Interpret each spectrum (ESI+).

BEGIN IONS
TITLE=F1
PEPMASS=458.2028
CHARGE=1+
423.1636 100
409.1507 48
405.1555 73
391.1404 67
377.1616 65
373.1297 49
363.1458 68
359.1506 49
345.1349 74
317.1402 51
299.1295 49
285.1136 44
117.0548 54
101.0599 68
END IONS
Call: The ion is C21H32NO10+. Retention time: 5.7 min.

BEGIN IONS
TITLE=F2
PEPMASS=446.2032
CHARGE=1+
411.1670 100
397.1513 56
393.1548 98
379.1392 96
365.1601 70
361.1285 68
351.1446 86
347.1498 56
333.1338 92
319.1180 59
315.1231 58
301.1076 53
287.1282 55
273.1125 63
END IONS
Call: Likely formula C20H28O10 ([M+NH4]+, ion C20H32NO10+). Retention time: 5.7 min.
Peak formulas, by exact mass: 393.1548 C20H25O8+ (loss of 2 H2O + NH3); 379.1392 C19H23O8+ (loss of CH9NO2); 365.1601 C19H25O7+ (loss of CH7NO3); 361.1285 C19H21O7+ (loss of CH11NO3); 351.1446 C18H23O7+ (loss of C2H9NO3); 347.1498 C19H23O6+ (loss of CH9NO4); 333.1338 C18H21O6+; 319.1180 C17H19O6+; 315.1231 C18H19O5+; 301.1076 C17H17O5+; 287.1282 C17H19O4+

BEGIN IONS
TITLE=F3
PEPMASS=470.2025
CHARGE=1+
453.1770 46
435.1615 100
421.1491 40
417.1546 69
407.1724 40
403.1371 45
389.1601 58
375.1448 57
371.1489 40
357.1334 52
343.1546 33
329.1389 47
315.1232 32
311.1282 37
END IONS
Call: Likely formula C22H28O10 ([M+NH4]+, ion C22H32NO10+). Retention time: 5.7 min.
Peak formulas, by exact mass: 453.1770 C22H29O10+ (loss of NH3); 421.1491 C21H25O9+ (loss of CH7NO); 417.1546 C22H25O8+ (loss of 2 H2O + NH3); 389.1601 C21H25O7+ (loss of CH7NO3); 375.1448 C20H23O7+ (loss of C2H9NO3); 371.1489 C21H23O6+ (loss of CH9NO4); 357.1334 C20H21O6+; 343.1546 C20H23O5+; 329.1389 C19H21O5+; 311.1282 C19H19O4+

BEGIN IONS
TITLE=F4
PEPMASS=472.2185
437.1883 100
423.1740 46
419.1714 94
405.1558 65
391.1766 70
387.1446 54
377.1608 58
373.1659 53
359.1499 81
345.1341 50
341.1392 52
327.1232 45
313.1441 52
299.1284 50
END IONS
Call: The ion is C22H34NO10+. Retention time: 5.8 min.
Peak formulas, by exact mass: 419.1714 C22H27O8+ (loss of 2 H2O + NH3); 405.1558 C21H25O8+ (loss of CH9NO2); 391.1766 C21H27O7+ (loss of CH7NO3); 387.1446 C21H23O7+ (loss of CH11NO3); 377.1608 C20H25O7+ (loss of C2H9NO3); 373.1659 C21H25O6+ (loss of CH9NO4); 359.1499 C20H23O6+; 345.1341 C19H21O6+; 341.1392 C20H21O5+; 327.1232 C19H19O5+; 313.1441 C19H21O4+

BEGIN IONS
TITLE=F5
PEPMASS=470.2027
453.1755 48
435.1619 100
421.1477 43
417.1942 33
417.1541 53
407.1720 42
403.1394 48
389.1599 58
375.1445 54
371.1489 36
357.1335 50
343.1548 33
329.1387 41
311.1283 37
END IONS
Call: Likely formula C22H28O10 ([M+NH4]+, ion C22H32NO10+). Retention time: 5.8 min.
Peak formulas, by exact mass: 453.1755 C22H29O10+ (loss of NH3); 417.1541 C22H25O8+ (loss of 2 H2O + NH3); 403.1394 C21H23O8+ (loss of CH9NO2); 389.1599 C21H25O7+ (loss of CH7NO3); 375.1445 C20H23O7+ (loss of C2H9NO3); 371.1489 C21H23O6+ (loss of CH9NO4); 357.1335 C20H21O6+; 343.1548 C20H23O5+; 329.1387 C19H21O5+; 311.1283 C19H19O4+

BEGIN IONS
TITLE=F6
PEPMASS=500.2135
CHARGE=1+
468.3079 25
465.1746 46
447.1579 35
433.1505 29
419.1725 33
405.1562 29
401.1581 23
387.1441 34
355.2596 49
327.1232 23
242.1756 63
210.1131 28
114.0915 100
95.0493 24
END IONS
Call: Tentative composition C23H34NO11+. Retention time: 5.7 min.
Peak formulas, by exact mass: 433.1505 C22H25O9+ (loss of CH9NO2); 405.1562 C21H25O8+ (loss of C2H9NO3); 387.1441 C21H23O7+; 242.1756 C13H24NO3+; 210.1131 C11H16NO3+; 95.0493 C6H7O+

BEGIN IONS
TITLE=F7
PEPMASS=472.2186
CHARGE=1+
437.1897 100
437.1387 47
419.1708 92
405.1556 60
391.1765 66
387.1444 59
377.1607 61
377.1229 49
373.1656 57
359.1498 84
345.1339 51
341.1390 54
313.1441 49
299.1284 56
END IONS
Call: Likely formula C22H30O10 ([M+NH4]+, ion C22H34NO10+). Retention time: 5.7 min.
Peak formulas, by exact mass: 419.1708 C22H27O8+ (loss of 2 H2O + NH3); 405.1556 C21H25O8+ (loss of CH9NO2); 391.1765 C21H27O7+ (loss of CH7NO3); 387.1444 C21H23O7+ (loss of CH11NO3); 377.1607 C20H25O7+ (loss of C2H9NO3); 377.1229 C19H21O8+ (loss of C3H13NO2); 373.1656 C21H25O6+ (loss of CH9NO4); 359.1498 C20H23O6+; 345.1339 C19H21O6+; 341.1390 C20H21O5+; 313.1441 C19H21O4+

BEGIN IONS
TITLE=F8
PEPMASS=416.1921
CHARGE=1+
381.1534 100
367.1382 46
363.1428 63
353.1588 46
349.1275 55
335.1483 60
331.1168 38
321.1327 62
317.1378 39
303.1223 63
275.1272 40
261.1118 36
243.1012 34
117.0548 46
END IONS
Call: Likely formula C19H26O9 ([M+NH4]+, ion C19H30NO9+). Retention time: 5.7 min.

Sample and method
Source given for the study: environmental samples
Acquired on: Q Exactive
Study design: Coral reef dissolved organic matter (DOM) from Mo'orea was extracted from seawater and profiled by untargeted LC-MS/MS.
Method: Q Exactive LC-MS/MS, PPL extract
Setting: coral reef, Mo'orea
Material: seawater DOM (PPL extract)
Project: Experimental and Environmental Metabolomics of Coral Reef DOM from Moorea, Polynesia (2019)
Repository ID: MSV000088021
